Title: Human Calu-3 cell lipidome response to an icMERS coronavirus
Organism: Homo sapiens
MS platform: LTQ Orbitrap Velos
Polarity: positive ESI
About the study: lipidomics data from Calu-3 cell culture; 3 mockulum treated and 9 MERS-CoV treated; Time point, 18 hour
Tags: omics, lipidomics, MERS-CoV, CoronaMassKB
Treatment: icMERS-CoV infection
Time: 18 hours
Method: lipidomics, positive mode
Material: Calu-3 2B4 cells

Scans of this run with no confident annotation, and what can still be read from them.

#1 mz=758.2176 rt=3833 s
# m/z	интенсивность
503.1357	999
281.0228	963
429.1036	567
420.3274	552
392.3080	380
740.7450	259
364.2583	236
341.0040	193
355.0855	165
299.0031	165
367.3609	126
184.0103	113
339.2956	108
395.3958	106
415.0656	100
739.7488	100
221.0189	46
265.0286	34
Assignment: Likely siloxane background ion. This scan alone may not settle the call. Confidence 0.93.

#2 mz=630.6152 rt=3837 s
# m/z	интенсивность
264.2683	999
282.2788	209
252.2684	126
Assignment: Tentatively the lipid Cer 42:2;O2 (C42H81NO3, [M+H-H2O]+). Confidence 0.67.
Peak formulas, by exact mass: m/z 282.2788 C18H36NO+; m/z 264.2683 C18H34N+; m/z 252.2684 C17H34N+

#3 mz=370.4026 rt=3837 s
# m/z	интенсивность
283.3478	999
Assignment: The ion is C24H52NO+. This scan alone may not settle the call. Much of the strong signal is not assigned to this ion.

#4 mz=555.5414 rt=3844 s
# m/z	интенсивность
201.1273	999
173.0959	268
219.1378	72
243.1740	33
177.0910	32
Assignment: Ion formula probably C34H71N2O3+. This scan alone may not settle the call.

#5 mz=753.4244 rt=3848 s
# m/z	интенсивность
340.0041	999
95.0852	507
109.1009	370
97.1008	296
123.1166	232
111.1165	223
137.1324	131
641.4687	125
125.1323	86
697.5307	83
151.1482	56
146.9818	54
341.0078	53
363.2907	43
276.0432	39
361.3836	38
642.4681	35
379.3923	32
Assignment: Small ions: 151.1482 C11H19+, 137.1324 C10H17+, 125.1323 C9H17+, 123.1166 C9H15+, 111.1165 C8H15+, 109.1009 C8H13+, 97.1008 C7H13+, 95.0852 C7H11+. No formula scored well. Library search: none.

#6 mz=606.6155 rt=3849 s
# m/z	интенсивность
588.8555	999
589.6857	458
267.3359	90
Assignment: Ion formula probably C40H80NO2+. Much of the strong signal is not assigned to this ion.

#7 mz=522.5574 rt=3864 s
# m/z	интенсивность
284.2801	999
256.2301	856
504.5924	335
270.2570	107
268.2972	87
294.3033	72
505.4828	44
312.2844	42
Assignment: Ion formula probably C35H72NO+. This scan alone may not settle the call.

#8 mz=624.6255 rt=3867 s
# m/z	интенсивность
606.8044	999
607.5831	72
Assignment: Ion formula probably C40H82NO3+. Much of the strong signal is not assigned to this ion.

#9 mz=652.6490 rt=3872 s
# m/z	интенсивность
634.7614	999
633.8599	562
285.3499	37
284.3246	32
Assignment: Likely inorganic or metal-containing ion. Confidence 0.80.

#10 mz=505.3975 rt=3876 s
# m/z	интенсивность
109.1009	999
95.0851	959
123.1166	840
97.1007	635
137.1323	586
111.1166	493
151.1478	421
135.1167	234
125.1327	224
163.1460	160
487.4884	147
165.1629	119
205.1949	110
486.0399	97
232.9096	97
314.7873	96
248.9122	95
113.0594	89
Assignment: Ion formula probably C30H53N2O4+. This scan alone may not settle the call. Confidence 0.81.
Peak formulas, by exact mass: m/z 205.1949 C15H25+; m/z 165.1629 C12H21+; m/z 151.1478 C11H19+; m/z 137.1323 C10H17+; m/z 135.1167 C10H15+; m/z 125.1327 C9H17+; m/z 123.1166 C9H15+; m/z 113.0594 C6H9O2+; m/z 111.1166 C8H15+; m/z 109.1009 C8H13+; m/z 97.1007 C7H13+; m/z 95.0851 C7H11+

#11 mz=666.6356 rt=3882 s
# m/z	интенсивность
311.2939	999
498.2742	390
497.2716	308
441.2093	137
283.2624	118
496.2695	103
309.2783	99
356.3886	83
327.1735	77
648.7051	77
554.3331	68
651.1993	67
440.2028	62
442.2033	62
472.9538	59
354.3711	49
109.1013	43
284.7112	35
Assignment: Ion formula probably C42H84NO4+.
Peak formulas, by exact mass: m/z 356.3886 C23H50NO+; m/z 311.2939 C20H39O2+; m/z 309.2783 C20H37O2+; m/z 283.2624 C18H35O2+; m/z 109.1013 C8H13+

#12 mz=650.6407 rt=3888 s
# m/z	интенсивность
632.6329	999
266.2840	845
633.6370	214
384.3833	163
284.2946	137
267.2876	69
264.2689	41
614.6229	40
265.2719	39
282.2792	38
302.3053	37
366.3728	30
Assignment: Tentatively the lipid Cer 42:1;O2 (C42H83NO3, [M+H]+). Confidence 0.64.
Peak formulas, by exact mass: m/z 632.6329 C42H82NO2+ loss of H2O; m/z 614.6229 C42H80NO+ loss of 2 H2O; m/z 384.3833 C24H50NO2+; m/z 284.2946 C18H38NO+; m/z 266.2840 C18H36N+; m/z 264.2689 C18H34N+

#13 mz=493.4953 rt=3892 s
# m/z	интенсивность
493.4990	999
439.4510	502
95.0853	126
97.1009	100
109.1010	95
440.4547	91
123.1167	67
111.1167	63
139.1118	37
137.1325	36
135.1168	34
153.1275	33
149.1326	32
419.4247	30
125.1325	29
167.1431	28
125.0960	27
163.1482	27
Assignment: Ion formula probably C33H65O2+. This scan alone may not settle the call. Confidence 0.72.
Peak formulas, by exact mass: m/z 493.4990 C33H65O2+ (precursor); m/z 439.4510 C29H59O2+ loss of C4H6; m/z 419.4247 C29H55O+ loss of C4H10O; m/z 167.1431 C11H19O+; m/z 163.1482 C12H19+; m/z 153.1275 C10H17O+; m/z 149.1326 C11H17+; m/z 139.1118 C9H15O+; m/z 137.1325 C10H17+; m/z 135.1168 C10H15+; m/z 125.1325 C9H17+; m/z 125.0960 C8H13O+; m/z 123.1167 C9H15+; m/z 111.1167 C8H15+; m/z 109.1010 C8H13+; m/z 97.1009 C7H13+; m/z 95.0853 C7H11+

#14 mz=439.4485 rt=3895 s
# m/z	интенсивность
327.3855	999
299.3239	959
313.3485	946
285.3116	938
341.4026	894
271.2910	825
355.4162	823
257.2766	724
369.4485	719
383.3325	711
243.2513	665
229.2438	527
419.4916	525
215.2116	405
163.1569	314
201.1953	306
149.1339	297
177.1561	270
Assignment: Ion formula probably C29H59O2+. Much of the strong signal is not assigned to this ion.

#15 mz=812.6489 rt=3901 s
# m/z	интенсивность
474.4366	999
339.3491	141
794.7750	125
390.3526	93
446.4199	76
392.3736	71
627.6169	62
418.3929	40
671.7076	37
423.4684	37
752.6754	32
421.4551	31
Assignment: The ion is C47H91NO7P+. This scan alone may not settle the call.

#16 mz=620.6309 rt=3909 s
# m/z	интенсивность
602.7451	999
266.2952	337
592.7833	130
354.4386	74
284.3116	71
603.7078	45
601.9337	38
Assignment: The ion is C41H82NO2+. This scan alone may not settle the call. Much of the strong signal is not assigned to this ion.

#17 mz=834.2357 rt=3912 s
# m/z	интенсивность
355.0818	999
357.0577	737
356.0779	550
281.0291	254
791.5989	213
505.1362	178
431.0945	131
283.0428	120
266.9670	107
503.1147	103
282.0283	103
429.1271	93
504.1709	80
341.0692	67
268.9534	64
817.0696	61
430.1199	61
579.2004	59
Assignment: Likely siloxane background ion. This scan alone may not settle the call. Confidence 0.93.

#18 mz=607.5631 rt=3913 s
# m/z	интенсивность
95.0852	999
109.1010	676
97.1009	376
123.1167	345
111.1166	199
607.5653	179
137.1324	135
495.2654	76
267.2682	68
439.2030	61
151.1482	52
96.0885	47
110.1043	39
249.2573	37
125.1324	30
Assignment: The ion is C39H75O4+. Class: Glycerolipids. Confidence 1.00.
Peak formulas, by exact mass: m/z 607.5653 C39H75O4+ (precursor); m/z 267.2682 C18H35O+; m/z 151.1482 C11H19+; m/z 137.1324 C10H17+; m/z 123.1167 C9H15+; m/z 111.1166 C8H15+; m/z 109.1010 C8H13+; m/z 97.1009 C7H13+; m/z 95.0852 C7H11+

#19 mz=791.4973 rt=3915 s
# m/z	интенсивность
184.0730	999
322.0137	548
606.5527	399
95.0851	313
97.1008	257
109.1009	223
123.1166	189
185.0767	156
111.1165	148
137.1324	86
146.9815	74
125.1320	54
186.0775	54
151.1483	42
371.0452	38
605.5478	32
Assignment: Small ions: 137.1324 C10H17+, 125.1320 C9H17+, 123.1166 C9H15+, 111.1165 C8H15+, 109.1009 C8H13+, 97.1008 C7H13+, 95.0851 C7H11+. No formula scored well. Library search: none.

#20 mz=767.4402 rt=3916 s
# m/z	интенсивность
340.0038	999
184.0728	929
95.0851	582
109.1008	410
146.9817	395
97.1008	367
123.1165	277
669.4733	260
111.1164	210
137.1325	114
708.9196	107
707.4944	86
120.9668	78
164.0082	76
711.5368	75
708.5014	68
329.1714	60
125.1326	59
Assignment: Small ions: 137.1325 C10H17+, 125.1326 C9H17+, 123.1165 C9H15+, 111.1164 C8H15+, 109.1008 C8H13+, 97.1008 C7H13+, 95.0851 C7H11+. No formula scored well. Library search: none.

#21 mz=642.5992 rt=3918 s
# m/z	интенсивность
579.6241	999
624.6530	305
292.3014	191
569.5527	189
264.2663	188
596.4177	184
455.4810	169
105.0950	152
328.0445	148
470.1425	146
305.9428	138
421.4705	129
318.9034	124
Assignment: Ion formula probably C39H80NO5+. This scan alone may not settle the call.

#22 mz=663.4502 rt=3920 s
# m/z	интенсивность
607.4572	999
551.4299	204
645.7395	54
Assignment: The ion is C42H64O4P+. This scan alone may not settle the call. Much of the strong signal is not assigned to this ion.

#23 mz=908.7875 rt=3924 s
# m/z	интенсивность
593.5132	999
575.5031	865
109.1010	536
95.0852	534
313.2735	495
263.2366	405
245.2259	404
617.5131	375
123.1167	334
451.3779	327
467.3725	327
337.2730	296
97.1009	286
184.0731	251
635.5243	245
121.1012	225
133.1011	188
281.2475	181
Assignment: Ion formula probably C55H106NO8+.
Peak formulas, by exact mass: m/z 635.5243 C39H71O6+; m/z 593.5132 C37H69O5+; m/z 575.5031 C37H67O4+; m/z 467.3725 C28H51O5+; m/z 451.3779 C28H51O4+; m/z 337.2730 C21H37O3+; m/z 313.2735 C19H37O3+; m/z 281.2475 C18H33O2+; m/z 263.2366 C18H31O+; m/z 245.2259 C18H29+; m/z 184.0731 C9H12O4+•; m/z 133.1011 C10H13+; m/z 123.1167 C9H15+; m/z 121.1012 C9H13+; m/z 109.1010 C8H13+; m/z 97.1009 C7H13+; m/z 95.0852 C7H11+

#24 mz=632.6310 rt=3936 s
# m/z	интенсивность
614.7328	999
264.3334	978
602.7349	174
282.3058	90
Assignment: Ion formula probably C42H82NO2+. This scan alone may not settle the call. Much of the strong signal is not assigned to this ion.

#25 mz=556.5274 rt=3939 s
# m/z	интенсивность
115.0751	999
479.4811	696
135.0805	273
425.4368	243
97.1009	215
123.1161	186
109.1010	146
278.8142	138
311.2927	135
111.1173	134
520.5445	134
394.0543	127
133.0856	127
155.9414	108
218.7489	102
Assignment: Ion formula probably C34H70NO4+. Confidence 0.83.
Peak formulas, by exact mass: m/z 479.4811 C32H63O2+ loss of C2H7NO2; m/z 135.0805 C9H11O+; m/z 123.1161 C9H15+; m/z 115.0751 C6H11O2+; m/z 111.1173 C8H15+; m/z 109.1010 C8H13+; m/z 97.1009 C7H13+
